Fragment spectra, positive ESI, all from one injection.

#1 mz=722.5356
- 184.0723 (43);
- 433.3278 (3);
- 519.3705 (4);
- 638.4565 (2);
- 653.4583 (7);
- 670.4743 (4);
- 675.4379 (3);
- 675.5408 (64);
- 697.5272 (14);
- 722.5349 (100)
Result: Tentative composition C38H77NO9P+. tR 5.1 min.

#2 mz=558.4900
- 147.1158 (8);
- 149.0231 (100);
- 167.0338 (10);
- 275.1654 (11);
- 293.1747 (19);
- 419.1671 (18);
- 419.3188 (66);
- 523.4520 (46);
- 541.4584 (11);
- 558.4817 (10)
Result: Mass differences fit H2O + NH3 to 523.4520. tR 4.6 min.

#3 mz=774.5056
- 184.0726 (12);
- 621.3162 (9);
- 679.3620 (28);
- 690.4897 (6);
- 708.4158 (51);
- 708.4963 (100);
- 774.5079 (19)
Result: A weak lead: PC 36:8, C44H72NO8P, [M+H]+. This scan alone may not settle the call. tR 4.5 min.
Peak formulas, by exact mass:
  m/z 184.0726 C5H15NO4P+
  m/z 708.4963 C40H71NO7P+
  m/z 774.5079 C44H73NO8P+ precursor

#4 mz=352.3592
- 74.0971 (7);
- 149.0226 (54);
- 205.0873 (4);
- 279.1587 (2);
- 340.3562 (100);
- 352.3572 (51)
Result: Tentative composition C23H46NO+. This scan alone may not settle the call. tR 5.1 min.
Peak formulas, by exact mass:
  m/z 74.0971 C4H12N+
  m/z 352.3572 C23H46NO+ precursor

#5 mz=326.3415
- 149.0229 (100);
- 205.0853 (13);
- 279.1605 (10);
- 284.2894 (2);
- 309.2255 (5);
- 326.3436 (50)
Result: Tentative composition C21H44NO+. May be an in-source fragment. Some main peaks are unassigned, so the spectrum may be mixed. tR 4.3 min.

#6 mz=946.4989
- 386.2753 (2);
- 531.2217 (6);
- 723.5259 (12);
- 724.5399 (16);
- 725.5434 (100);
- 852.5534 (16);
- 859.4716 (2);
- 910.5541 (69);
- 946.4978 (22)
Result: A weak lead: PS 46:12, C52H78NO10P, [M+K]+. Another ion of the same compound would help confirm this. tR 5.1 min.

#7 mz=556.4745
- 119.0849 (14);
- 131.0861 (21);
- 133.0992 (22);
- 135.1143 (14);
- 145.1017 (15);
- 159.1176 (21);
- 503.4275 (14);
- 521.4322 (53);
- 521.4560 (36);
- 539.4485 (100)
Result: Tentative formulas, best first: C36H62NO3+ (score 0.69, explains 71%). Under C36H62NO3+: assigned ions: 539.4485 C36H59O3+, 521.4322 C36H57O2+, 503.4275 C36H55O+, 159.1176 C12H15+, 145.1017 C11H13+, 131.0861 C10H11+, 119.0849 C9H11+. Mass differences fit NH3 to 539.4485. tR 4.8 min.

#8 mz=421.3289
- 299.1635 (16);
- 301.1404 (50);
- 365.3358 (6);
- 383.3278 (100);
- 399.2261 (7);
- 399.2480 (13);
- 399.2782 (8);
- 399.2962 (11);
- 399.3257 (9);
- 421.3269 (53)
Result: Tentative composition C24H46NaO4+. Another ion of the same compound would help confirm this. Some main peaks are unassigned, so the spectrum may be mixed. tR 3.9 min.

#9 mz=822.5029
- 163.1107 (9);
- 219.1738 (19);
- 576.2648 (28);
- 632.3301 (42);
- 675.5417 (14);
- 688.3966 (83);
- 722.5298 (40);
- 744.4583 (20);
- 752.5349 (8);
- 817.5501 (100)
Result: Tentative composition C48H69N3NaO7+. Another ion of the same compound would help confirm this. tR 5.1 min.
Peak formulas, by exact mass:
  m/z 219.1738 C15H23O+
  m/z 576.2648 C30H39N3NaO7+

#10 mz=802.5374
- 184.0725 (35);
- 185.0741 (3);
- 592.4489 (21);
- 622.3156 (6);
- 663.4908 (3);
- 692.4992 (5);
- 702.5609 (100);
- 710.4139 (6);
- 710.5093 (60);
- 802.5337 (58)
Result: Tentative composition C46H77NO8P+. tR 5.1 min.
Peak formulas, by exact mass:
  m/z 184.0725 C5H15NO4P+
  m/z 592.4489 C35H63NO4P+
  m/z 692.4992 C40H71NO6P+
  m/z 702.5609 C43H77NO4P+
  m/z 710.5093 C40H73NO7P+
  m/z 802.5337 C46H77NO8P+ precursor

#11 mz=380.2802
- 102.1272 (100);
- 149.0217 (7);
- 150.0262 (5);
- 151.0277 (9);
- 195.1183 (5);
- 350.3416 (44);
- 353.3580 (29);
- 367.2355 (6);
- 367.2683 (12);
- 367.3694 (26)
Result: Tentative composition C22H38NO4+. tR 5.0 min.

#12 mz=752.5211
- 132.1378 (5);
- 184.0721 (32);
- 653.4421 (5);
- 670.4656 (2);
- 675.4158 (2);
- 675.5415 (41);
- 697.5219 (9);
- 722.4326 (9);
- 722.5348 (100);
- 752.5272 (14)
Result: Tentative composition C42H75NO8P+. Some main peaks are unassigned, so the spectrum may be mixed. tR 5.1 min.

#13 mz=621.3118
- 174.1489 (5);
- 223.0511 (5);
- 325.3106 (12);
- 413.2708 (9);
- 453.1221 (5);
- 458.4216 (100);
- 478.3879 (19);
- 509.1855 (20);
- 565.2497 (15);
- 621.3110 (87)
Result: Tentative composition C33H51O7P2+. tR 5.0 min.

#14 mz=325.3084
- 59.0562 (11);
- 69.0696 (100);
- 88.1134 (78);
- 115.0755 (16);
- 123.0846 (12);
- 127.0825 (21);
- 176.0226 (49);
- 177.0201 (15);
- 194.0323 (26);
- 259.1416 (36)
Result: Tentative composition C21H41O2+. This scan alone may not settle the call. tR 4.2 min.

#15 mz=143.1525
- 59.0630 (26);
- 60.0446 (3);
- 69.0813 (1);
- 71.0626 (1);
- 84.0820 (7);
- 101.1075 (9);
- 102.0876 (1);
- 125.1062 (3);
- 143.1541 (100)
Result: Small ions: 101.1075 C5H13N2+. tR 4.9 min.

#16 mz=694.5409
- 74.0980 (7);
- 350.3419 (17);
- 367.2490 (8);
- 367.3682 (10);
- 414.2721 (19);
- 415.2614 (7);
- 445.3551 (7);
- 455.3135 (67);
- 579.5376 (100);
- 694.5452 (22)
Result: Tentative composition C37H77NO8P+. tR 5.0 min.

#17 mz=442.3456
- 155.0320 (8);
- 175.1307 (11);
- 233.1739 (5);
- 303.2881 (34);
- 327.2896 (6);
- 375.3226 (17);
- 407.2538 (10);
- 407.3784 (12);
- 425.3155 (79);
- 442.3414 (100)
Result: Tentative formulas, best first: C27H44N3O2+ (score 0.25, explains 57%). tR 4.0 min.

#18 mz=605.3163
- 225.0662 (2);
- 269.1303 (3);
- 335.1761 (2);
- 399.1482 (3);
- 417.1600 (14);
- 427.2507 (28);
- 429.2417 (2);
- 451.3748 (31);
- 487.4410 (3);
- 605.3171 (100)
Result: Likely formula C33H50O6P2 ([M+H]+, ion C33H51O6P2+). This scan alone may not settle the call. tR 4.6 min.
Peak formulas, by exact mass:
  m/z 225.0662 C11H14O3P+
  m/z 269.1303 C14H22O3P+
  m/z 399.1482 C19H29O5P2+
  m/z 417.1600 C19H31O6P2+
  m/z 427.2507 C23H41O3P2+
  m/z 605.3171 C33H51O6P2+ precursor
Ranked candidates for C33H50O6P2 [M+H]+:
  Bis (2,4-di-tert-butylphenyl) pentaerythritol diphosphite, CC(C)(C)c1ccc(OP2OCC3(CO2)COP(Oc2ccc(C(C)(C)C)cc2C(C)(C)C)OC3)c(C(C)(C)C)c1, p=0.36
  CC(C)Cc1ccc(OP2OCC3(COP(Oc4ccc(C(C)(C)C)cc4CC(C)C)OC3)CO2)c(C(C)(C)C)c1, p=0.04
  CC(C)(C)c1cccc(C(C)(C)C)c1OP1OCC2(CO1)COP(Oc1c(C(C)(C)C)cccc1C(C)(C)C)OC2, p=0.04
  something else, p=0.56

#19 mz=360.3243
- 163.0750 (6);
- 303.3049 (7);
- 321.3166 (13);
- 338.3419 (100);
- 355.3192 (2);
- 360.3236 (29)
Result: Tentative composition C22H43NNaO+. Some main peaks are unassigned, so the spectrum may be mixed. tR 4.5 min.

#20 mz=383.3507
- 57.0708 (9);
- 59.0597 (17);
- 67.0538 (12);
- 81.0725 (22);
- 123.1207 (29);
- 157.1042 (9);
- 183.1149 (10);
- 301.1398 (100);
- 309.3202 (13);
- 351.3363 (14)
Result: Small ions: 67.0538 C5H7+, 59.0597 C2H7N2+, 57.0708 C4H9+. tR 4.6 min.

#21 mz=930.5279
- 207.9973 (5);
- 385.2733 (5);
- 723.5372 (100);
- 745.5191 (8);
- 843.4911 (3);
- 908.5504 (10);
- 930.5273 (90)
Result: Tentative composition C52H78NNaO10P+. Another ion of the same compound would help confirm this. tR 5.1 min.

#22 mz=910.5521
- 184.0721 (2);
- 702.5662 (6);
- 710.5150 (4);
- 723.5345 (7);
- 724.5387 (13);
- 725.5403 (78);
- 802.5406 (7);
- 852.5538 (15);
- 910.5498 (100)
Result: A weak lead: PS 46:12, C52H78NO10P, [M+H]+. What was isolated is the M+2 isotope of that ion. tR 5.1 min.

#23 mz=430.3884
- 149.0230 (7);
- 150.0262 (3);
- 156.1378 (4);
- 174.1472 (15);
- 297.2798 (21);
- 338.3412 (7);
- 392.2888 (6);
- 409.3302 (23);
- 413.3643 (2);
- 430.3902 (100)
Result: Composition C25H52NO4+; not identified further. This scan alone may not settle the call. tR 4.0 min.

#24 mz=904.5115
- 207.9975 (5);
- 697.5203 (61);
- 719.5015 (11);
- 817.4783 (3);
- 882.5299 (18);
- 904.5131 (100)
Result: A weak lead: PS 44:11, C50H76NO10P, [M+Na]+. Another ion of the same compound would help confirm this. tR 4.9 min.
Peak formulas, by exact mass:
  m/z 207.9975 C3H8NNaO6P+
  m/z 904.5131 C50H76NNaO10P+ precursor

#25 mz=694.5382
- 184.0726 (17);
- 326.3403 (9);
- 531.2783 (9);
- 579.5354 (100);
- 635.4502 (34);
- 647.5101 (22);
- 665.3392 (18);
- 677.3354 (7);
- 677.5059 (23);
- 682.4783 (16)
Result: Tentative composition C37H77NO8P+. tR 4.3 min.

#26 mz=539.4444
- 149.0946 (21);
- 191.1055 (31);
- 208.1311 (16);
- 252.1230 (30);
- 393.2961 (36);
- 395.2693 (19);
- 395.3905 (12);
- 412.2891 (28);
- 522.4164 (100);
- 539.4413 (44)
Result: Tentative composition C31H59N2O5+. tR 4.9 min.
Peak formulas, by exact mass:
  m/z 191.1055 C12H15O2+
  m/z 252.1230 C13H18NO4+
  m/z 395.3905 C26H51O2+
  m/z 522.4164 C31H56NO5+
  m/z 539.4413 C31H59N2O5+ precursor

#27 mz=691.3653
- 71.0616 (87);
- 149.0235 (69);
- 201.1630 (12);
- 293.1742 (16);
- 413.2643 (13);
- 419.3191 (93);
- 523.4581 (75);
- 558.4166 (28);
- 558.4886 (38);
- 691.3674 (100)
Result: Unassigned. tR 4.6 min.

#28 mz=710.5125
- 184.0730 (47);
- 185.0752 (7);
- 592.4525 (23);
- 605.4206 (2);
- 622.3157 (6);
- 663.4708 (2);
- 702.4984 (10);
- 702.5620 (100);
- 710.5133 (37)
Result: Tentative composition C40H73NO7P+. Some main peaks are unassigned, so the spectrum may be mixed. tR 5.1 min.

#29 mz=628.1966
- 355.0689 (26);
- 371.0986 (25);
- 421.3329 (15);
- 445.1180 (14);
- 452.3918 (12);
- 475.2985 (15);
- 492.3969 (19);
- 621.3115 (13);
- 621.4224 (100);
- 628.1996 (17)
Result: Reads as siloxane background ion. This scan alone may not settle the call. tR 3.9 min.

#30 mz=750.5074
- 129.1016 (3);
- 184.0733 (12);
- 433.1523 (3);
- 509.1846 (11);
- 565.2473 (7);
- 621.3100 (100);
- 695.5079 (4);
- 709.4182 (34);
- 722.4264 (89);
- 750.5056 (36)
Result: Tentative composition C42H73NO8P+. Some main peaks are unassigned, so the spectrum may be mixed. tR 4.6 min.

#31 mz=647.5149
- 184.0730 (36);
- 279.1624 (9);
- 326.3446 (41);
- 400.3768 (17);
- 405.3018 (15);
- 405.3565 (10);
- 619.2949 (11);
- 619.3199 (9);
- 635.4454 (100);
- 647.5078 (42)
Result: Tentative composition C35H72N2O6P+. This scan alone may not settle the call. tR 4.3 min.

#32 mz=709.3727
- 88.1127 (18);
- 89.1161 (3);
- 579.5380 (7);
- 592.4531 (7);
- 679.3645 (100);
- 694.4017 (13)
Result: Mass differences fit CH2O to 679.3645. Small ions: 88.1127 C5H14N+. tR 4.9 min.

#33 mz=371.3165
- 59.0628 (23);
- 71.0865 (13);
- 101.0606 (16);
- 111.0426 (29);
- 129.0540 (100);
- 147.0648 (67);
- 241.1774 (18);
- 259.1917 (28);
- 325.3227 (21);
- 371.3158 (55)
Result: Tentative composition C22H43O4+. Another ion of the same compound would help confirm this. tR 4.2 min.
Peak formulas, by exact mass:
  m/z 71.0865 C5H11+
  m/z 101.0606 C5H9O2+
  m/z 129.0540 C6H9O3+
  m/z 147.0648 C6H11O4+
  m/z 259.1917 C14H27O4+
  m/z 371.3158 C22H43O4+ precursor

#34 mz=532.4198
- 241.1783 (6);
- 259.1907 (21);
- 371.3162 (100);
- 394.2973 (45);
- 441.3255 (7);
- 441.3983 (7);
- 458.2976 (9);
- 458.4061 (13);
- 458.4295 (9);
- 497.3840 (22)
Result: Tentative composition C29H58NO7+. tR 4.2 min.
Peak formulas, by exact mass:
  m/z 259.1907 C14H27O4+
  m/z 371.3162 C22H43O4+
  m/z 497.3840 C29H53O6+

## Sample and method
Organism: Mus musculus
Material: retinal tissue
Genotype: Abca1/Abcg1 double knockout, cone specific
Time: 1 year old
Study: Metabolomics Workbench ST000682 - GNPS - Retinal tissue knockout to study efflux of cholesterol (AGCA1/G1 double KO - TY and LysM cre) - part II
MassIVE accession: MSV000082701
